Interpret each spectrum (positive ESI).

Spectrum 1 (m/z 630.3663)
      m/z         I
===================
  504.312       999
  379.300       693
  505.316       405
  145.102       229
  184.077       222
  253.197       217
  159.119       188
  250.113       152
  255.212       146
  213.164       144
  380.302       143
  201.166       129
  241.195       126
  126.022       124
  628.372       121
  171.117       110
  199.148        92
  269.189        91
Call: Small ions: 171.117 C13H15+, 145.102 C11H13+. RT = 309 s

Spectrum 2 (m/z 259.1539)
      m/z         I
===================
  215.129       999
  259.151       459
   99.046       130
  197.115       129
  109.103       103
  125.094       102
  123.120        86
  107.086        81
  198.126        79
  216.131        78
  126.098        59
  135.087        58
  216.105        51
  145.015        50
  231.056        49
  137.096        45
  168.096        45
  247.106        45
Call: Small ions: 109.103 C8H13+, 107.086 C8H11+. Ranked ion formulas (unconfirmed): C13H23O5+ (score 0.20, explains 36%). RT = 222 s

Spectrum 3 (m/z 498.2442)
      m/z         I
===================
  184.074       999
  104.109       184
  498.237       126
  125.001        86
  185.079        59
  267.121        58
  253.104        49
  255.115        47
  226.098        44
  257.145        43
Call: Tentative composition C21H41NO10P+. RT = 211 s.
Structure candidates for C21H40NO10P [M+H]+, most likely first: CCCCCCC(=O)OC(COC(=O)CCCCC(=O)O)COP(=O)([O-])OCC[N+](C)(C)C (in silico), p=0.06 | CCCCCC(=O)OC(COC(=O)CCCCCC(=O)O)COP(=O)([O-])OCC[N+](C)(C)C (in silico), p=0.04 | not listed, p=0.90

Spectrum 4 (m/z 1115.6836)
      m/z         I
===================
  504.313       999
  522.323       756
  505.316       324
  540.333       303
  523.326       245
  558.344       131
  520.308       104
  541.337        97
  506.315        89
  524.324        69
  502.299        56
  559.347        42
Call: Ion formula C58H103N2O14S2+; adduct and structure open. Much of the strong signal is not assigned to this ion. RT = 269 s

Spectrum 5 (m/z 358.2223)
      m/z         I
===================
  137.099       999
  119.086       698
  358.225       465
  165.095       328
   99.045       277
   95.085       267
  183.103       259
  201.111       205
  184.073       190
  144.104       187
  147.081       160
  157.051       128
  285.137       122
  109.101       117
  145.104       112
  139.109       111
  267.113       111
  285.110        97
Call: Small ions: 119.086 C9H11+, 109.101 C8H13+, 99.045 C5H7O2+. RT = 235 s

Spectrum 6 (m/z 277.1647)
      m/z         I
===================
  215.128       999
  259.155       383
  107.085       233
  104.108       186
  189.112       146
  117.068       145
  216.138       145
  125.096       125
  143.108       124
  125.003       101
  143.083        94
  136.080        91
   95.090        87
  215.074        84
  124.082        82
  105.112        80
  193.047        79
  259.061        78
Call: Losses from the precursor: H2O to 259.155. Small ions: 107.085 C8H11+, 104.108 C5H14NO+. Possible markers: 104.108 (choline). Ranked ion formulas (unconfirmed): C14H21N4O2+ (score 0.30, explains 57%). RT = 225 s

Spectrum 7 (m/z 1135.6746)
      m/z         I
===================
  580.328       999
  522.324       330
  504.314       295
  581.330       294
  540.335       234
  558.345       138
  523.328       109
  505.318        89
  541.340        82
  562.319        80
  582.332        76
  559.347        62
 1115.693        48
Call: Tentative composition C60H99N2O18+. Another ion of the same compound would help confirm this. Much of the strong signal is not assigned to this ion. RT = 284 s

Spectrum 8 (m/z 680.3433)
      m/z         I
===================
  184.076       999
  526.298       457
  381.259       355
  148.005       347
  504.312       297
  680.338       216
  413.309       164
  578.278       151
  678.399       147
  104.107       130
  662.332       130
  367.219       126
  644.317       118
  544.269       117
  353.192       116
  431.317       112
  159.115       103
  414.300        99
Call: Losses from the precursor: H2O to 662.332, C6H8O6 to 504.312. Small ions: 104.107 C5H14NO+. RT = 312 s

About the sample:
Source given for the study: animalia
Instrument: maXis
Preparation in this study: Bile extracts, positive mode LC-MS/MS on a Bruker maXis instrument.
Material: bile
Method: positive mode LC-MS/MS, maXis
Data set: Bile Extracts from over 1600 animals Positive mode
